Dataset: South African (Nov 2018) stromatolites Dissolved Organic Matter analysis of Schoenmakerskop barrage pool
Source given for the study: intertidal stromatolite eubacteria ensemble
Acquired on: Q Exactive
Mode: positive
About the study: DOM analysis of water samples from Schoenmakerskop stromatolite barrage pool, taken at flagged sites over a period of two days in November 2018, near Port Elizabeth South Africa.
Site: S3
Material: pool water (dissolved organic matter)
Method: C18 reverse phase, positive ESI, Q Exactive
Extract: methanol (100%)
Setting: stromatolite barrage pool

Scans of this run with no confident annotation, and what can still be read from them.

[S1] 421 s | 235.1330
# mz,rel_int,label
81.070,17,C6H9+
85.065,20,C5H9O+
93.070,27,C7H9+
95.013,15,C5H3O2+
95.086,24,C7H11+
105.070,33,C8H9+
107.086,36,C8H11+
109.065,22,C7H9O+
119.086,35,C9H11+
121.101,20,
123.080,16,
131.085,16,C10H11+
133.101,35,
135.080,40,C9H11O+
137.023,26,C7H5O3+ (loss of C7H14)
143.085,20,C11H11+ (loss of C3H8O3)
145.101,16,C11H13+ (loss of C3H6O3)
147.080,22,C10H11O+ (loss of C4H8O2)
147.117,34,C11H15+ (loss of C3H4O3)
149.096,16,C10H13O+ (loss of C4H6O2)
157.101,23,C12H13+ (loss of C2H6O3)
159.117,27,C12H15+ (loss of C2H4O3)
161.096,27,C11H13O+ (loss of C3H6O2)
161.133,30,C12H17+ (loss of C2H2O3)
171.117,23,C13H15+ (loss of CH2O2 + H2O)
175.075,76,C11H11O2+ (loss of C3H8O)
175.112,43,C12H15O+ (loss of C2H4O2)
189.091,26,C12H13O2+ (loss of C2H6O)
189.127,47,C13H17O+ (loss of CH2O2)
193.122,19,C12H17O2+ (loss of C2H2O)
199.075,26,
199.148,17,
217.086,100,
217.121,43,C14H17O2+ (loss of H2O)
217.158,27,
235.133,100,C14H19O3+ precursor
Interpretation: The ion is C14H19O3+.

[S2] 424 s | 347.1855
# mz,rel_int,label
81.070,15,C6H9+
93.070,19,C7H9+
95.086,14,C7H11+
105.070,14,C8H9+
107.086,20,C8H11+
109.065,14,C7H9O+
109.101,20,C8H13+
119.086,16,C9H11+
121.101,15,
123.080,14,
133.101,15,
135.080,16,C9H11O+
145.101,18,C11H13+
149.096,14,C10H13O+
150.091,47,
157.101,14,C12H13+
159.117,14,C12H15+
171.116,14,C13H15+
173.096,15,C12H13O+
173.117,15,C9H17O3+
213.127,15,C15H17O+
227.142,14,C16H19O+
241.122,15,C16H17O2+
241.159,15,C17H21O+
255.135,15,
255.174,17,C18H23O+ (loss of C2H4O4)
269.154,15,C18H21O2+ (loss of C2H6O3)
283.135,14,
283.169,29,C19H23O2+ (loss of CH2O2 + H2O)
287.165,18,C18H23O3+ (loss of C2H4O2)
301.144,20,C18H21O4+ (loss of C2H6O)
301.180,35,C19H25O3+ (loss of CH2O2)
311.164,25,C20H23O3+ (loss of 2 H2O)
329.139,29,
329.175,46,C20H25O4+ (loss of H2O)
347.185,100,C20H27O5+ precursor
Interpretation: The ion is C20H27O5+.

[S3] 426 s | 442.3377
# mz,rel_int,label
81.070,4,
95.049,4,C6H7O+
95.085,4,C7H11+
97.065,4,
99.080,6,C6H11O+
101.096,4,C6H13O+
107.086,5,C8H11+
109.065,5,C7H9O+
109.101,4,C8H13+
115.075,12,C6H11O2+
117.091,100,C6H13O2+
119.085,4,
121.065,3,
121.101,4,
123.081,4,
127.075,3,
133.101,4,
135.080,4,C9H11O+
137.096,3,
147.080,3,
149.096,4,C10H13O+
151.075,3,
153.091,3,
159.117,3,
161.096,4,
175.133,39,C9H19O3+
208.083,3,
233.175,16,C12H25O4+
251.185,4,C12H27O5+
361.163,4,
379.176,5,
389.200,4,
393.148,3,
407.164,8,
407.211,3,
425.311,9,C21H45O8+ (loss of NH3)
Interpretation: [M+NH4]+ of C21H44O8, probably PPG (7), CC(O)COC(C)COC(C)COC(C)COC(C)COC(C)COC(C)CO.
Chance of each structure for C21H44O8 [M+NH4]+: PPG (7), CC(O)COC(C)COC(C)COC(C)COC(C)COC(C)COC(C)CO, p=0.72; CC(O)COCC(C)OCC(C)OCC(C)OCC(C)OCC(C)OCC(C)O, p=0.04; not listed, p=0.24

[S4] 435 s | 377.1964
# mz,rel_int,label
81.070,24,C6H9+
93.070,20,C7H9+
95.049,22,C6H7O+
95.086,28,C7H11+
105.070,21,C8H9+
107.086,35,C8H11+
109.065,23,C7H9O+
109.101,26,C8H13+
111.080,39,C7H11O+
119.086,32,C9H11+
121.101,25,
123.080,27,
133.101,24,
135.080,26,C9H11O+
145.101,26,C11H13+
149.096,27,C10H13O+
159.117,25,C12H15+
161.096,26,C11H13O+
171.117,21,C13H15+
173.096,23,C12H13O+
175.112,23,C12H15O+
187.111,21,C13H15O+
243.138,25,C16H19O2+
257.152,21,
271.133,21,C17H19O3+
271.168,21,C18H23O2+
285.149,26,C18H21O3+ (loss of C3H8O3)
299.164,22,C19H23O3+ (loss of C2H6O3)
313.143,21,C19H21O4+ (loss of C2H8O2)
313.180,29,C20H25O3+ (loss of CH2O2 + H2O)
331.154,25,C19H23O5+ (loss of C2H6O)
331.191,28,C20H27O4+ (loss of CH2O2)
341.175,31,C21H25O4+ (loss of 2 H2O)
359.147,37,
359.186,62,
377.195,100,C21H29O6+ precursor
Interpretation: Likely formula C21H28O6 ([M+H]+, ion C21H29O6+).
Chance of each structure for C21H28O6 [M+H]+: picrasin B, COC1=C(C)C2CC(=O)OC3CC4C(C)CC(O)C(=O)C4(C)C(C1=O)C32C, p=0.27; not listed, p=0.73

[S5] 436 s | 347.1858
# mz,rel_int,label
81.070,11,C6H9+
93.070,10,C7H9+
95.086,11,C7H11+
105.070,8,C8H9+
107.086,13,C8H11+
109.065,7,C7H9O+
109.101,11,C8H13+
119.086,8,C9H11+
121.101,14,
131.086,9,C10H11+
133.101,11,
135.080,11,C9H11O+
145.101,11,C11H13+
147.117,8,C11H15+
149.096,11,C10H13O+
151.075,7,C9H11O2+
157.101,8,C12H13+
159.117,9,C12H15+
161.096,8,C11H13O+
166.078,12,C13H10+•
171.117,9,C13H15+
173.096,7,C12H13O+
203.043,100,
241.123,7,C16H17O2+
269.154,7,C18H21O2+ (loss of C2H6O3)
275.200,22,C18H27O2+ (loss of C2O3)
283.133,7,C18H19O3+ (loss of C2H8O2)
283.169,15,C19H23O2+ (loss of CH2O2 + H2O)
287.164,9,C18H23O3+ (loss of C2H4O2)
293.211,33,
301.145,7,
301.180,18,C19H25O3+ (loss of CH2O2)
311.164,14,C20H23O3+ (loss of 2 H2O)
329.138,14,
329.175,29,C20H25O4+ (loss of H2O)
347.185,52,C20H27O5+ precursor
Interpretation: The ion is C20H27O5+.

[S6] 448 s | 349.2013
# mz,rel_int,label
81.070,33,C6H9+
93.070,28,C7H9+
95.049,23,C6H7O+
95.086,33,C7H11+
101.060,29,C5H9O2+
107.086,38,C8H11+
109.065,33,C7H9O+
109.101,71,C8H13+
119.086,31,C9H11+
121.101,25,
123.081,30,
133.101,24,
135.080,46,C9H11O+
145.101,31,C11H13+
149.096,25,C10H13O+
151.075,23,C9H11O2+
157.101,30,C12H13+
159.117,30,C12H15+
161.096,29,C11H13O+
165.127,32,C11H17O+
171.117,29,C13H15+
187.112,25,C13H15O+
191.143,51,C13H19O+
207.138,24,C13H19O2+
229.159,43,C16H21O+
243.138,27,C16H19O2+
271.169,32,C18H23O2+ (loss of C2H6O3)
285.149,25,C18H21O3+ (loss of C2H8O2)
285.188,100,
289.144,23,C17H21O4+ (loss of C3H8O)
289.180,24,C18H25O3+ (loss of C2H4O2)
303.160,31,C18H23O4+ (loss of C2H6O)
313.180,40,C20H25O3+ (loss of 2 H2O)
331.153,48,
331.190,66,C20H27O4+ (loss of H2O)
349.199,98,C20H29O5+ precursor
Interpretation: Likely formula C20H28O5 ([M+H]+, ion C20H29O5+).

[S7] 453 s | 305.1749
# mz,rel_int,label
81.070,15,C6H9+
93.070,14,C7H9+
95.086,18,C7H11+
99.044,12,C5H7O2+
107.085,23,C8H11+
109.065,18,C7H9O+
109.101,25,C8H13+
119.086,16,C9H11+
121.101,17,
123.080,14,
131.085,13,C10H11+
133.101,17,
135.080,16,C9H11O+
145.101,13,C11H13+
151.075,21,C9H11O2+
157.101,16,C12H13+
159.117,16,C12H15+
161.096,15,C11H13O+
167.070,13,C9H11O3+
171.117,17,C13H15+
185.132,15,C14H17+
187.111,13,C13H15O+
189.127,13,C13H17O+
203.106,22,C13H15O2+
217.123,13,C14H17O2+ (loss of C4H8O2)
227.143,14,C16H19O+ (loss of C2H6O3)
231.102,14,C14H15O3+ (loss of C4H10O)
241.159,27,C17H21O+ (loss of CH2O2 + H2O)
245.117,14,C15H17O3+ (loss of C3H8O)
245.153,30,C16H21O2+ (loss of C2H4O2)
259.169,27,C17H23O2+ (loss of CH2O2)
269.092,67,
269.154,21,C18H21O2+ (loss of 2 H2O)
287.102,72,
287.164,58,C18H23O3+ (loss of H2O)
305.174,100,C18H25O4+ precursor
Interpretation: The ion is C18H25O4+.

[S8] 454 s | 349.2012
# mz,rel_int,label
81.070,38,C6H9+
85.065,21,C5H9O+
93.070,34,C7H9+
95.049,26,C6H7O+
95.086,33,C7H11+
105.070,24,C8H9+
107.085,41,C8H11+
109.065,32,C7H9O+
109.101,66,C8H13+
119.085,32,C9H11+
121.101,30,
123.080,30,
133.101,22,
135.080,31,C9H11O+
137.096,21,C9H13O+
145.101,32,C11H13+
149.096,27,C10H13O+
149.132,25,C11H17+
159.117,30,C12H15+
161.096,23,C11H13O+
165.091,23,C10H13O2+
165.128,22,C11H17O+
167.143,33,C11H19O+
171.117,23,C13H15+
173.096,22,C12H13O+
187.112,25,C13H15O+
191.143,34,C13H19O+
224.165,25,
243.138,25,C16H19O2+
285.185,43,C19H25O2+ (loss of CH2O2 + H2O)
303.159,28,C18H23O4+ (loss of C2H6O)
303.196,24,C19H27O3+ (loss of CH2O2)
313.180,40,C20H25O3+ (loss of 2 H2O)
331.153,44,
331.190,69,C20H27O4+ (loss of H2O)
349.199,100,C20H29O5+ precursor
Interpretation: Likely formula C20H28O5 ([M+H]+, ion C20H29O5+).

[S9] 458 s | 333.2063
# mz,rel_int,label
81.070,35,C6H9+
93.070,31,C7H9+
95.049,28,C6H7O+
95.086,38,C7H11+
105.070,26,C8H9+
107.085,47,C8H11+
109.065,30,C7H9O+
109.101,37,C8H13+
119.085,32,C9H11+
121.101,35,
123.080,30,
133.101,33,
135.044,63,C8H7O2+
135.080,32,C9H11O+
137.096,24,C9H13O+
145.101,34,C11H13+
147.117,23,C11H15+
149.096,30,C10H13O+
157.101,28,C12H13+
159.117,29,C12H15+
161.096,28,C11H13O+
165.091,24,C10H13O2+
168.066,28,
171.117,27,C13H15+
173.096,24,C12H13O+
213.127,25,C15H17O+
269.154,32,C18H21O2+ (loss of C2H8O2)
269.190,25,C19H25O+ (loss of CH2O2 + H2O)
273.149,24,C17H21O3+ (loss of C3H8O)
287.164,36,C18H23O3+ (loss of C2H6O)
297.149,24,
297.185,34,C20H25O2+ (loss of 2 H2O)
301.118,89,
315.159,71,
315.196,65,C20H27O3+ (loss of H2O)
333.206,100,C20H29O4+ precursor
Interpretation: The ion is C20H29O4+.

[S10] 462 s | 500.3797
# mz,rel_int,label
99.080,4,C6H11O+
101.096,3,
107.086,2,
109.065,2,
109.101,2,
115.075,9,C6H11O2+
117.091,100,C6H13O2+
123.081,2,
165.091,2,
175.133,42,C9H19O3+
233.175,12,C12H25O4+
251.186,2,
291.217,3,
309.226,3,
447.348,2,
483.352,6,C24H51O9+ (loss of NH3)
Interpretation: [M+NH4]+ of C24H50O9, probably PPG (8), CC(O)COC(C)COC(C)COC(C)COC(C)COC(C)COC(C)COC(C)CO.
Chance of each structure for C24H50O9 [M+NH4]+: PPG (8), CC(O)COC(C)COC(C)COC(C)COC(C)COC(C)COC(C)COC(C)CO, p=0.75; OCCCOCCCOCCCOCCCOCCCOCCCOCCCOCCCO, p=0.05; CC(O)COC(C)COC(C)COC(C)COCC(C)OCC(C)OCC(C)OCC(C)O, p=0.04; not listed, p=0.16

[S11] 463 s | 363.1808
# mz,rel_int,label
81.070,22,C6H9+
93.070,22,C7H9+
95.049,25,C6H7O+
95.086,29,C7H11+
107.086,27,C8H11+
109.065,28,C7H9O+
109.101,29,C8H13+
119.085,21,C9H11+
121.101,21,
123.080,26,
133.101,27,
135.080,24,C9H11O+
143.086,18,C11H11+
145.101,23,C11H13+
147.117,18,C11H15+
149.096,22,C10H13O+
159.117,20,C12H15+
161.096,26,C11H13O+
165.091,19,C10H13O2+
171.117,19,C13H15+
173.097,18,C12H13O+
178.123,39,
187.111,22,C13H15O+
229.123,26,C15H17O2+
257.154,25,C17H21O2+
271.168,24,C18H23O2+ (loss of C2H4O4)
281.154,19,C19H21O2+ (loss of CH6O4)
285.149,23,C18H21O3+ (loss of C2H6O3)
299.164,45,C19H23O3+ (loss of CH2O2 + H2O)
303.159,20,C18H23O4+ (loss of C2H4O2)
317.175,38,C19H25O4+ (loss of CH2O2)
327.159,31,C20H23O4+ (loss of 2 H2O)
327.196,19,
345.170,61,C20H25O5+ (loss of H2O)
345.206,19,
363.179,100,C20H27O6+ precursor
Interpretation: Likely formula C20H26O6 ([M+H]+, ion C20H27O6+).

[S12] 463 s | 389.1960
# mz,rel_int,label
81.070,15,C6H9+
83.049,13,C5H7O+
93.070,14,C7H9+
95.049,12,C6H7O+
95.085,16,C7H11+
105.070,15,C8H9+
107.086,18,C8H11+
109.065,15,C7H9O+
109.101,16,C8H13+
119.086,17,C9H11+
123.080,14,
133.101,18,
135.080,13,C9H11O+
145.101,18,C11H13+
151.075,12,C9H11O2+
159.117,12,C12H15+
161.096,13,C11H13O+
173.096,16,C12H13O+
175.112,14,C12H15O+
187.112,13,C13H15O+
209.027,26,
269.118,12,
283.133,12,C18H19O3+
283.169,16,C19H23O2+
287.138,13,
297.185,13,C20H25O2+ (loss of C2H4O4)
307.169,13,C21H23O2+ (loss of CH6O4)
308.168,17,
311.164,16,C20H23O3+ (loss of C2H6O3)
325.180,25,C21H25O3+ (loss of CH2O2 + H2O)
329.175,13,C20H25O4+ (loss of C2H4O2)
343.191,23,C21H27O4+ (loss of CH2O2)
353.175,22,C22H25O4+ (loss of 2 H2O)
371.146,16,
371.185,46,C22H27O5+ (loss of H2O)
389.195,100,C22H29O6+ precursor
Interpretation: Likely formula C22H28O6 ([M+H]+, ion C22H29O6+).

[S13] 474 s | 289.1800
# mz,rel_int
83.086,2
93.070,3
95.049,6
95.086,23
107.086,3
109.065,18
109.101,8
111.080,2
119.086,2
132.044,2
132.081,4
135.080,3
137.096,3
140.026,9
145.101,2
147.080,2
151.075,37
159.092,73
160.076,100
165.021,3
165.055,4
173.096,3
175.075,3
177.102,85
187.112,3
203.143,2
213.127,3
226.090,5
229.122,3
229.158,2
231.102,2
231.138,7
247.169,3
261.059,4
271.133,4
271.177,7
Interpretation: The ion is C18H25O3+. A better scan would help confirm this. Much of the strong signal is not assigned to this ion.

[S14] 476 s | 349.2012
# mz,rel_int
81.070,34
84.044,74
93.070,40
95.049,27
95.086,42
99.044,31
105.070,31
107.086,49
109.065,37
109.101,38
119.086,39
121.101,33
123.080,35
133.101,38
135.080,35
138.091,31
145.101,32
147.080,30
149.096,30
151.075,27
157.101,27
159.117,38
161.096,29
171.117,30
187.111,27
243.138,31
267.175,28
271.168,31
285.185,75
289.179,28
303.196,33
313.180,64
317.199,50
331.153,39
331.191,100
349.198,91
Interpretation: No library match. Formula: undetermined. Losses from the precursor: H2O to 331.191, 2 H2O to 313.180, CH2O2 to 303.196, CH2O2 + H2O to 285.185. Low-mass fragments fit 171.117 C13H15+, 159.117 C12H15+, 157.101 C12H13+, 151.075 C9H11O2+, 149.096 C10H13O+, 145.101 C11H13+, 138.091 C8H12NO+, 135.080 C9H11O+, 119.086 C9H11+, 109.101 C8H13+, 109.065 C7H9O+, 107.086 C8H11+, 105.070 C8H9+, 99.044 C5H7O2+, 95.086 C7H11+, 95.049 C6H7O+, 93.070 C7H9+, 84.044 C4H6NO+, 81.070 C6H9+.

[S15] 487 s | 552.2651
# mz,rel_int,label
87.044,30,C4H7O2+
105.055,7,C4H9O3+
155.070,100,C8H11O3+
169.086,2,
173.081,23,C8H13O4+
191.091,11,C8H15O5+
241.107,12,C12H17O5+
259.118,25,C12H19O6+
277.128,8,C12H21O7+
345.154,12,C16H25O8+
363.165,6,C16H27O9+
431.192,2,
Interpretation: [M+NH4]+ of C24H38O13, probably CC(O)CC(=O)OC(C)CC(=O)OC(C)CC(=O)OC(C)CC(=O)OC(C)CC(=O)OC(C)CC(=O)O. Class: Carboxylic acids and derivatives.
Chance of each structure for C24H38O13 [M+NH4]+: CC(O)CC(=O)OC(C)CC(=O)OC(C)CC(=O)OC(C)CC(=O)OC(C)CC(=O)OC(C)CC(=O)O, p=0.76; not listed, p=0.24
